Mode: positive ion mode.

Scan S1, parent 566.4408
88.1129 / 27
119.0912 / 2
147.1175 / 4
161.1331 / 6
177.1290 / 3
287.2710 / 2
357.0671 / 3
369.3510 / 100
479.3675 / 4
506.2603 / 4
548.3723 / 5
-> Low-mass fragments fit 161.1331 C12H17+, 88.1129 C5H14N+. Retention 4.1 min.

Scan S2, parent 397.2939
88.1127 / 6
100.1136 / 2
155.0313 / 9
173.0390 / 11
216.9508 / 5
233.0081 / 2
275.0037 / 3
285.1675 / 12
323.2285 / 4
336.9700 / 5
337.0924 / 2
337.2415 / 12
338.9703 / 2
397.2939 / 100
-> Low-mass fragments fit 88.1127 C5H14N+. Retention 3.7 min.

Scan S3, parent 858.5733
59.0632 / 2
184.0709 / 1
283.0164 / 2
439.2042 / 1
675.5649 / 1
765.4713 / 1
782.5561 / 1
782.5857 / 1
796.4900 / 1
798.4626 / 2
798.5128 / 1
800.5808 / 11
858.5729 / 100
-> Ion formula probably C50H76N5O7+. Another ion of the same compound would help confirm this. Confidence 0.61. Retention 5.1 min.
Peak formulas, by exact mass: 858.5729: C50H76N5O7+ (precursor); 800.5808: C49H76N4O5+•; 675.5649: C48H71N2+; 184.0709: C7H10N3O3+

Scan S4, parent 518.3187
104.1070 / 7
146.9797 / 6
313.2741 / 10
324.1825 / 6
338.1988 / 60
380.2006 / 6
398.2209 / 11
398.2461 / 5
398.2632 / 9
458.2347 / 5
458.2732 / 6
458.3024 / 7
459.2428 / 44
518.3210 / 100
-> Tentatively the lipid LPC 16:0 (C24H50NO7P, [M+Na]+). Confidence 0.56. Retention 3.2 min.
Peak formulas, by exact mass: 518.3210: C24H50NNaO7P+ (precursor); 458.3024: C22H46NNaO5P+ loss of C2H4O2; 313.2741: C19H37O3+; 104.1070: C5H14NO+

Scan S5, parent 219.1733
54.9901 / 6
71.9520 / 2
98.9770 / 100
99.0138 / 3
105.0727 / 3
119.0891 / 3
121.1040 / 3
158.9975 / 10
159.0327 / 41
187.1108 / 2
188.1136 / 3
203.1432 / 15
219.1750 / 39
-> The ion is C15H23O+. This scan alone may not settle the call. Some main peaks are unassigned, so the spectrum may be mixed. Retention 3.2 min.

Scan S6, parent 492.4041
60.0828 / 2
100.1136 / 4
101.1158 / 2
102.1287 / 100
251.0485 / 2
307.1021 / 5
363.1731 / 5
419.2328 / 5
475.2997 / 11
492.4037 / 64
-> Formula candidates: C30H54NO4+, score 0.48. Low-mass fragments fit 102.1287 C6H16N+. Retention 4.9 min.

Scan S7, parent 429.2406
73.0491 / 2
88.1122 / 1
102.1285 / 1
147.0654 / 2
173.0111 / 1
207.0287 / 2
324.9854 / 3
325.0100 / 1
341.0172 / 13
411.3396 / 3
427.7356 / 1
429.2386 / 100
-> Likely siloxane background ion. Confidence 0.95. Retention 3.9 min.

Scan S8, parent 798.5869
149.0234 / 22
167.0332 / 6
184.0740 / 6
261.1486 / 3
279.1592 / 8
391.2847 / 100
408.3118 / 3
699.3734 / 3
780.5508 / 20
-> Ion formula probably C48H80NO8+. Another ion of the same compound would help confirm this. Confidence 0.70. Retention 4.1 min.
Peak formulas, by exact mass: 780.5508: C48H76O8+•; 391.2847: C24H39O4+; 279.1592: C16H23O4+; 167.0332: C8H7O4+; 149.0234: C8H5O3+

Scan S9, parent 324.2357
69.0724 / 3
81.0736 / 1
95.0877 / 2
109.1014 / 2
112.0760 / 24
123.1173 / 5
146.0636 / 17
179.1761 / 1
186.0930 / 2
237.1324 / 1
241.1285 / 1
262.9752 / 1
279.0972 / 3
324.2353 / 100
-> Ion formula probably C19H34NOS+. Confidence 0.51. Retention 3.5 min.
Peak formulas, by exact mass: 324.2353: C19H34NOS+ (precursor); 146.0636: C6H12NOS+; 123.1173: C9H15+; 112.0760: C6H10NO+; 109.1014: C8H13+

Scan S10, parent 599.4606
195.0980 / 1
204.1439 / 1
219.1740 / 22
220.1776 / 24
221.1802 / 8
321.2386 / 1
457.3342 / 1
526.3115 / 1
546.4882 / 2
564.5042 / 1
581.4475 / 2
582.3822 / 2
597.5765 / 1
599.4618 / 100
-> Ion formula probably C36H64NaO5+. Another ion of the same compound would help confirm this. Retention 3.2 min.

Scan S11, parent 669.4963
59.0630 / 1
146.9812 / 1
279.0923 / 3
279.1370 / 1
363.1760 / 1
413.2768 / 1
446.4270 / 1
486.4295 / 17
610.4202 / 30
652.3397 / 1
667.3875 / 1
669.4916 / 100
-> Tentatively the lipid SM 30:1;O2 (C35H71N2O6P, [M+Na]+). Confidence 0.52. Retention 4.3 min.
Peak formulas, by exact mass: 669.4916: C35H71N2NaO6P+ (precursor); 610.4202: C32H62NNaO6P+ loss of C3H9N

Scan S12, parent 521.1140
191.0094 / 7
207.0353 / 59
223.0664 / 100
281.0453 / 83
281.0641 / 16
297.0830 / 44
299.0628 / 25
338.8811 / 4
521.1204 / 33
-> Likely siloxane background ion. Confidence 0.95. Retention 4.4 min.

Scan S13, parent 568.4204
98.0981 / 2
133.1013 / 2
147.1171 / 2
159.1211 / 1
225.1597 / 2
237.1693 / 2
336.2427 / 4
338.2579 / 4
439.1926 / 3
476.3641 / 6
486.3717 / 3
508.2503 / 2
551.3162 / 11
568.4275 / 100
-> Low-mass fragments fit 147.1171 C11H15+, 133.1013 C10H13+. Retention 5.0 min.

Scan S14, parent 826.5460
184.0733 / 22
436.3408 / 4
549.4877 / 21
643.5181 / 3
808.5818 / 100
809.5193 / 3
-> The ion is C41H81NO13P+. Retention 5.0 min.

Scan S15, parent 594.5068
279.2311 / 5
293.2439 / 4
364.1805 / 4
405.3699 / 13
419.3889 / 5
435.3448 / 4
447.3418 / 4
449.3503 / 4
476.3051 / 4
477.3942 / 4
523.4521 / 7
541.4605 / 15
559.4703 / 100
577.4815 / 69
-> C36H68NO5+; most likely C36H64O5 as [M+NH4]+. No structure assigned. Confidence 0.86. Retention 3.1 min.
Peak formulas, by exact mass: 577.4815: C36H65O5+ loss of NH3; 559.4703: C36H63O4+ loss of H2O + NH3; 541.4605: C36H61O3+ loss of 2 H2O + NH3; 523.4521: C36H59O2+ loss of H9NO3; 477.3942: C30H53O4+; 419.3889: C28H51O2+; 279.2311: C18H31O2+

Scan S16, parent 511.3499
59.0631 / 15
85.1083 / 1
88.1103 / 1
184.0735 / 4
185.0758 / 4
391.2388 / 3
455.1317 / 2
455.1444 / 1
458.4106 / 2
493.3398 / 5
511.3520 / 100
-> Ion formula probably C24H52N2O7P+. Another ion of the same compound would help confirm this. Retention 3.2 min.

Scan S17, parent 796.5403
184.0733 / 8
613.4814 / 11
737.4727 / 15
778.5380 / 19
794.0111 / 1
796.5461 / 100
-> Tentatively the lipid PC 34:2;O (C42H80NO9P, [M+Na]+). Another ion of the same compound would help confirm this. Confidence 0.69. Retention 4.4 min.
Peak formulas, by exact mass: 796.5461: C42H80NNaO9P+ (precursor); 778.5380: C42H78NNaO8P+ loss of H2O; 737.4727: C39H71NaO9P+ loss of C3H9N

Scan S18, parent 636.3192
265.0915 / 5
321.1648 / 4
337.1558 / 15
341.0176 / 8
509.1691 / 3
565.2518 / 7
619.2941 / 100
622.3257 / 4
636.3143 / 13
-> Mass differences fit NH3 to 619.2941. Retention 4.8 min.

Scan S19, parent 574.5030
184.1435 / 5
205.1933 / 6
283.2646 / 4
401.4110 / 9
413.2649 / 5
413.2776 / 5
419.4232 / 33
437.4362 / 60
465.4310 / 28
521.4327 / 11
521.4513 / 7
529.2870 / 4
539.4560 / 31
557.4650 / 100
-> Formula candidates: C33H68NO6+, score 0.45. Retention 4.1 min.

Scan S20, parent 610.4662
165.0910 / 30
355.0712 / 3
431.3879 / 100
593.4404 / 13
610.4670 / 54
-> Tentatively Cc1c(C)c2c(c(C)c1OC1OC(CO)C(O)C(O)C1O)CCC(C)(CCCC(C)CCCC(C)CCCC(C)C)O2 or a related isomer (C35H60O7, [M+NH4]+). Class: Prenol lipids. Confidence 0.68. Retention 4.9 min.
Possible structures for C35H60O7 [M+NH4]+ (probability): Cc1c(C)c2c(c(C)c1OC1OC(CO)C(O)C(O)C1O)CCC(C)(CCCC(C)CCCC(C)CCCC(C)C)O2: 68%; Cc1c(C)c2c(c(C)c1OC1OC(C(O)CO)C(O)C1O)CCC(C)(CCCC(C)CCCC(C)CCCC(C)C)O2: 5%; other: 27%
Peak formulas, by exact mass: 610.4670: C35H64NO7+ (precursor); 593.4404: C35H61O7+ loss of NH3; 431.3879: C29H51O2+; 165.0910: C10H13O2+

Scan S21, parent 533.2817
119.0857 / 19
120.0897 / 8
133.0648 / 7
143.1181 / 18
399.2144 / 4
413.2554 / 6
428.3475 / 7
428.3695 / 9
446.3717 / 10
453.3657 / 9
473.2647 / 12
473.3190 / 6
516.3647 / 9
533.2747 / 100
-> Mass differences fit C2H4O2 to 473.2647. Low-mass fragments fit 119.0857 C9H11+. Retention 3.6 min.

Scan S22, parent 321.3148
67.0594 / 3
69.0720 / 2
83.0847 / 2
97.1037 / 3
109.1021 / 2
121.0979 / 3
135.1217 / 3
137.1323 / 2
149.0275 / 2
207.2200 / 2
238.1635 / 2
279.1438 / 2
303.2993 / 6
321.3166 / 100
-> Ion formula probably C22H41O+. Retention 4.5 min.

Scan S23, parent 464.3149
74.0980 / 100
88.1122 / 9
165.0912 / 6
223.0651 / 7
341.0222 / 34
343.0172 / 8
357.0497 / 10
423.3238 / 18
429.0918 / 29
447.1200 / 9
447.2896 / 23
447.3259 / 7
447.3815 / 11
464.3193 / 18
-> Mass differences fit NH3 to 447.2896. Low-mass fragments fit 88.1122 C5H14N+. Retention 3.7 min.

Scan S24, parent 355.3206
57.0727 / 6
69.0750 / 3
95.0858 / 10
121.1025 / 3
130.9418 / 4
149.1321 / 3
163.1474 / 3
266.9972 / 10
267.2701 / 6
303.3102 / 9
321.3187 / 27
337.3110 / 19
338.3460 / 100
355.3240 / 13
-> Mass differences fit H2O to 337.3110. Low-mass fragments fit 95.0858 C7H11+. Retention 4.7 min.

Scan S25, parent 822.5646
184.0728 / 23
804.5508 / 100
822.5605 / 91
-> Likely the lipid PC 38:6;O (C46H80NO9P, [M+H]+). Confidence 0.83. Retention 4.4 min.
Peak formulas, by exact mass: 822.5605: C46H81NO9P+ (precursor); 804.5508: C46H79NO8P+ loss of H2O; 184.0728: C5H15NO4P+

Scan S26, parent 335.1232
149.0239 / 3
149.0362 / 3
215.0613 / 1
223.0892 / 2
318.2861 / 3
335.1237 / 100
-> Ion formula probably C19H20NaO4+. This scan alone may not settle the call. Retention 3.1 min.

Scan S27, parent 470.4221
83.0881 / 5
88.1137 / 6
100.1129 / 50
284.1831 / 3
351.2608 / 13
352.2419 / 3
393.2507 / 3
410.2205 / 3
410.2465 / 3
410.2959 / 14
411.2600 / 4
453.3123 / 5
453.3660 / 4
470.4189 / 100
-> Ion formula probably C28H56NO4+. This scan alone may not settle the call. Confidence 0.78. Retention 4.2 min.
Peak formulas, by exact mass: 470.4189: C28H56NO4+ (precursor); 100.1129: C6H14N+

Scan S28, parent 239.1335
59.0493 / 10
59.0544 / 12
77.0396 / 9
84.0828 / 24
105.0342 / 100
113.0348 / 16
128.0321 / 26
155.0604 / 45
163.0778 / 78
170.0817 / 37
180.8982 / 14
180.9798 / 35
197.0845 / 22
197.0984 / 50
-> Low-mass fragments fit 77.0396 C6H5+. Retention 5.0 min.

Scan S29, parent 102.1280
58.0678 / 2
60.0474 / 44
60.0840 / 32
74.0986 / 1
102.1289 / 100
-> Ion formula probably C6H16N+. Retention 4.9 min.

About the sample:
Sample origin: Rattus norvegicus
Method: RP LC-QTOF
Material: plasma
Dataset: Metabolomics Workbench ST000759 - GNPS - Age and exercise effect on metabolomics in rats
